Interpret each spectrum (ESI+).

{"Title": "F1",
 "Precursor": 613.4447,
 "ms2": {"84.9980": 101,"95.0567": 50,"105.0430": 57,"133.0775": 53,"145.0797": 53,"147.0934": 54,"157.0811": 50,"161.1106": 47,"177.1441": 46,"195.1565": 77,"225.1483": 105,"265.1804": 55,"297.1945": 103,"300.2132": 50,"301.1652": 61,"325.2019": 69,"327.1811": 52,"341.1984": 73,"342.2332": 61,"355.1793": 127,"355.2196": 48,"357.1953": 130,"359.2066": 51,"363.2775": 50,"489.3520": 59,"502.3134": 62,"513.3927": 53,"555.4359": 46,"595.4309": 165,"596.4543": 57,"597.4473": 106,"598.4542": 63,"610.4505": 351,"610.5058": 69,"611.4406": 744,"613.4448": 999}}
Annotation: Tentative composition C36H62NaO6+. This scan alone may not settle the call. Elutes at 574 s.

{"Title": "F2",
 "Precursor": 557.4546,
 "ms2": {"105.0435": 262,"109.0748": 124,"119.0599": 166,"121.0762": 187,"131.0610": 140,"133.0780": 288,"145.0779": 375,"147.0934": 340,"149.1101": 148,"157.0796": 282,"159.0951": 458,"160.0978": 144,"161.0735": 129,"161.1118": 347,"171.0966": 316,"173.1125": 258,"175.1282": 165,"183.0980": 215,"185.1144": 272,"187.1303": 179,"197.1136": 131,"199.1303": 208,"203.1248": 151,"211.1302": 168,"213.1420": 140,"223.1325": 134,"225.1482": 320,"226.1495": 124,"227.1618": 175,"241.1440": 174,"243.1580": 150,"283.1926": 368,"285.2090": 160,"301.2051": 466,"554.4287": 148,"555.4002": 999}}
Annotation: Fragments with one fitting formula: 119.0599 C7H7N2+. No formula scored well. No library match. Elutes at 586 s.

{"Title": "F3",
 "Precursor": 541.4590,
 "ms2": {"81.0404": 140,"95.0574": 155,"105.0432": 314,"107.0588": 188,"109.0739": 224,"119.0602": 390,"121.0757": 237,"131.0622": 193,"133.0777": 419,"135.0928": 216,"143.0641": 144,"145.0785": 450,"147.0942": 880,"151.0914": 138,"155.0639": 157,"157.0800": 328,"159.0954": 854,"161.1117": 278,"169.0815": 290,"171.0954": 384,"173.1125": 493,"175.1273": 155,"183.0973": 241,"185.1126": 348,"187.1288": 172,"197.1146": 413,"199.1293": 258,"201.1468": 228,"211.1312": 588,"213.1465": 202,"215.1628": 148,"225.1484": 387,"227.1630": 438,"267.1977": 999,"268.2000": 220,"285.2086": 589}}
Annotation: Fragments with one fitting formula: 119.0602 C7H7N2+. No formula scored well. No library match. Elutes at 587 s.

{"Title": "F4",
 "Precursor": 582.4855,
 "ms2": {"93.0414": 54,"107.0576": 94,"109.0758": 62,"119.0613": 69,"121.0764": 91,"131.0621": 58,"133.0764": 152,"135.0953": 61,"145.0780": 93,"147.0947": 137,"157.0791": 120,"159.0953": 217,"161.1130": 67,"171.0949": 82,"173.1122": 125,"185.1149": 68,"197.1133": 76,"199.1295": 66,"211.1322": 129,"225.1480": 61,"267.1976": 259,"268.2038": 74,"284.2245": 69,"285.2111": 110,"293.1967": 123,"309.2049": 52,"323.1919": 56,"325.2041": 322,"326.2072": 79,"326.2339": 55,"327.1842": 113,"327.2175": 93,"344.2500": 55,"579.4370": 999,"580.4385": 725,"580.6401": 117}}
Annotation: Fragments with one fitting formula: 109.0758 C6H9N2+. No formula scored well. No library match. Elutes at 589 s.

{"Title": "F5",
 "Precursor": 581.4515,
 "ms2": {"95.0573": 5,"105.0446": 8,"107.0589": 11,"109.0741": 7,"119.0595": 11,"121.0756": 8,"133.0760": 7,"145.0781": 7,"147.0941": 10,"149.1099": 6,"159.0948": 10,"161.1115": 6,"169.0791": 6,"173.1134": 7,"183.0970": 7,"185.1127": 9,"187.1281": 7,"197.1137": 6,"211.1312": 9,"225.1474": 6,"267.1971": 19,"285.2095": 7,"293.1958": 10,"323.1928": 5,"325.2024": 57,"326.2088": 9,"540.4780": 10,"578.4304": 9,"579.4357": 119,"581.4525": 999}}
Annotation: Fragments with one fitting formula: 105.0446 C6H5N2+. No formula scored well. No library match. Elutes at 591 s.

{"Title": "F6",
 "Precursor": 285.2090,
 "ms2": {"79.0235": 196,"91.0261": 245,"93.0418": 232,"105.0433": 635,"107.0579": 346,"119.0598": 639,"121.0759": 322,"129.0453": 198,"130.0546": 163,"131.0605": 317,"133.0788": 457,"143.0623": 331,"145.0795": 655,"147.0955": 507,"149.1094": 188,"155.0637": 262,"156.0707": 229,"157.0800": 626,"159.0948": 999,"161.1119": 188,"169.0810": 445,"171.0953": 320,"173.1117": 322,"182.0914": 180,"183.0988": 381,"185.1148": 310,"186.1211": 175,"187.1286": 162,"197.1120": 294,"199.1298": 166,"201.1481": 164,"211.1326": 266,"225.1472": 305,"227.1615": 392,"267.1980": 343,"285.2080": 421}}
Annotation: Mass differences fit H2O to 267.1980. Fragments with one fitting formula: 129.0453 C8H5N2+. No formula scored well. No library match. Elutes at 594 s.

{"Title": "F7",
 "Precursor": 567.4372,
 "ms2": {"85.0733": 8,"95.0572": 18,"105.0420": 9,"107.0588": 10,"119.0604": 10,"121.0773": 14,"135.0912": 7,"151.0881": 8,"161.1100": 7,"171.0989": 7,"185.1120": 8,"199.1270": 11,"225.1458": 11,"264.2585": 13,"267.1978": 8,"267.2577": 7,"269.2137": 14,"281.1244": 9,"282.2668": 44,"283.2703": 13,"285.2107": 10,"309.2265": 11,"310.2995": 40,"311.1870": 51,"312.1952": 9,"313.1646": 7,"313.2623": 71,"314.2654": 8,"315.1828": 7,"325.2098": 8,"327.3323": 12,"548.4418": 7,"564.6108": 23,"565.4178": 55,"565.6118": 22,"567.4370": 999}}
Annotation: Fragments with one fitting formula: 135.0912 C8H11N2+, 119.0604 C7H7N2+. No formula scored well. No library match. Elutes at 599 s.

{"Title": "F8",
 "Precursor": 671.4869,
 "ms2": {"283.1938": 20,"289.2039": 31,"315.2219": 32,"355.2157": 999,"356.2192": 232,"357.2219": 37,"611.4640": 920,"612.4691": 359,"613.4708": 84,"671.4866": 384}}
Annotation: Tentative composition C39H68NaO7+. Elutes at 601 s.

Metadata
Species: Sarcophyton trocheliophorum
Mass spectrometer: maXis
Study design: Soft coral Sarcophyton colonies were collected at many reef sites and extracted for untargeted LC-MS/MS metabolomics. The design allows comparison of chemistry between two species and between genetic clades of S. glaucum.
Method: C18 reverse phase, ESI positive, maXis
Extract: dichloromethane-methanol (1:1)
Latitude and longitude as deposited: 7.08 N, 134.26 E
Material: soft coral tissue, dried
Dataset: Sarcophyton coral samples from Palau
